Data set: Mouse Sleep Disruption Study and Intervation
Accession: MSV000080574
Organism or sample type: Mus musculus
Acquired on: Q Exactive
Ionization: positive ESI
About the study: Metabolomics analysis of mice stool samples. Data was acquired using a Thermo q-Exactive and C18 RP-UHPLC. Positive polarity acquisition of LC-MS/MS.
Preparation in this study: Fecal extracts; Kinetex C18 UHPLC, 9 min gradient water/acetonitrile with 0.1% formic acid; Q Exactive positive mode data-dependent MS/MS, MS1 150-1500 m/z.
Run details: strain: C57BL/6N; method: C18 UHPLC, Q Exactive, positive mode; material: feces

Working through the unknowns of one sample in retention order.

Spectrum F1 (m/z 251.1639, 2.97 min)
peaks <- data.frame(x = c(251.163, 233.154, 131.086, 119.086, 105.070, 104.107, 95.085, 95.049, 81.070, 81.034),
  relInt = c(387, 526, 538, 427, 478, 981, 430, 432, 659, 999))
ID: Losses from the precursor: H2O to 233.154. By mass alone: 131.086 C10H11+, 119.086 C9H11+, 105.070 C8H9+, 104.107 C5H14NO+, 95.085 C7H11+, 81.070 C6H9+. Often a marker: 104.107 (choline); isomers are possible.

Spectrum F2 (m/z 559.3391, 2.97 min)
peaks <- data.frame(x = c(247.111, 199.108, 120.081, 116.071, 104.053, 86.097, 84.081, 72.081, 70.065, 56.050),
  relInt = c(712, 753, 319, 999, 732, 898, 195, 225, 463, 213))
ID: By mass alone: 120.081 C8H10N+, 116.071 C5H10NO2+, 86.097 C5H12N+, 84.081 C5H10N+, 72.081 C4H10N+, 70.065 C4H8N+, 56.050 C3H6N+. Often a marker: 120.081 (phenylalanine immonium), 84.081 (lysine or pipecolate immonium), 70.065 (proline immonium); isomers are possible.

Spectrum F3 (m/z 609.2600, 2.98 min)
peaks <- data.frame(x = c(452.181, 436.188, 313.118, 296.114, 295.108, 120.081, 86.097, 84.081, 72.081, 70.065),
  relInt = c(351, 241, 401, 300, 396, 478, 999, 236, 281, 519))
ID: By mass alone: 120.081 C8H10N+, 86.097 C5H12N+, 84.081 C5H10N+, 72.081 C4H10N+, 70.065 C4H8N+. Often a marker: 120.081 (phenylalanine immonium), 86.097 (leucine or isoleucine immonium), 84.081 (lysine or pipecolate immonium); isomers are possible.

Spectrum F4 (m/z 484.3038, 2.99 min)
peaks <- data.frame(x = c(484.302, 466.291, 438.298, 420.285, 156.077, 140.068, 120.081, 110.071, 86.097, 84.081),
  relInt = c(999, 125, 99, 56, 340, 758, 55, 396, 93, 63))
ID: Best ion formula, uncertain: C24H42N3O7+. A better scan would help confirm this.
Peak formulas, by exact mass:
84.081 C5H10N+
86.097 C5H12N+
110.071 C5H8N3+
120.081 C8H10N+
156.077 C6H10N3O2+
420.285 C23H38N3O4+ (CH2O2 + H2O lost)
438.298 C23H40N3O5+ (CH2O2 lost)
466.291 C24H40N3O6+ (H2O lost)
484.302 C24H42N3O7+ precursor

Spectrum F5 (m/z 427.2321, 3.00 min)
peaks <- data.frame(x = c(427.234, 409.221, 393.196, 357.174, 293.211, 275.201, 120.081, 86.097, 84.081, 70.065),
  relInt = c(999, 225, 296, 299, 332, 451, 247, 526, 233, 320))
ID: Losses from the precursor: H2O to 409.221. By mass alone: 120.081 C8H10N+, 86.097 C5H12N+, 84.081 C5H10N+, 70.065 C4H8N+. Often a marker: 120.081 (phenylalanine immonium), 86.097 (leucine or isoleucine immonium), 84.081 (lysine or pipecolate immonium); isomers are possible.

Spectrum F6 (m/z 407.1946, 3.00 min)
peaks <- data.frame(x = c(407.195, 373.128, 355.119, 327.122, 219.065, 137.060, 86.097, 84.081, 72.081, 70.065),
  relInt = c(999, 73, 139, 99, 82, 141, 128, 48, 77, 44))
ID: Likely formula C22H28N2O4 ([M+Na]+, ion C22H28N2NaO4+). This ion alone may not settle the call.
Peak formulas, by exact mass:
70.065 C4H8N+
72.081 C4H10N+
84.081 C5H10N+
86.097 C5H12N+
137.060 C8H9O2+
219.065 C12H11O4+
407.195 C22H28N2NaO4+ precursor

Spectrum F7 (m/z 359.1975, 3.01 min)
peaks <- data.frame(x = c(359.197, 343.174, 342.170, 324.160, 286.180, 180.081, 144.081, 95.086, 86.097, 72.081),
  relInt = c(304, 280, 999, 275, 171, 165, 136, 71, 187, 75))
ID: Likely formula C20H26N2O4 ([M+H]+, ion C20H27N2O4+).
Possible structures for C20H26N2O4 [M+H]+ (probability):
0.17 O=C(O)CCCCCCCC1NC(C(=O)O)Cc2c1[nH]c1ccccc21 (in silico)
0.83 something else
Peak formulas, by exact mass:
72.081 C4H10N+
86.097 C5H12N+
95.086 C7H11+
144.081 C10H10N+
180.081 C13H10N+
286.180 C18H24NO2+ (C2H3NO2 lost)
324.160 C20H22NO3+ (H2O + NH3 lost)
342.170 C20H24NO4+ (NH3 lost)
359.197 C20H27N2O4+ precursor

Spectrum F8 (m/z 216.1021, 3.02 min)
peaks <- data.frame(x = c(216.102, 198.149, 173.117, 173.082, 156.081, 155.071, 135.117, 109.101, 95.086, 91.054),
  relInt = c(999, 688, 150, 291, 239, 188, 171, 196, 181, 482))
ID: Composition C13H14NO2+; not identified further. A better scan would help confirm this.
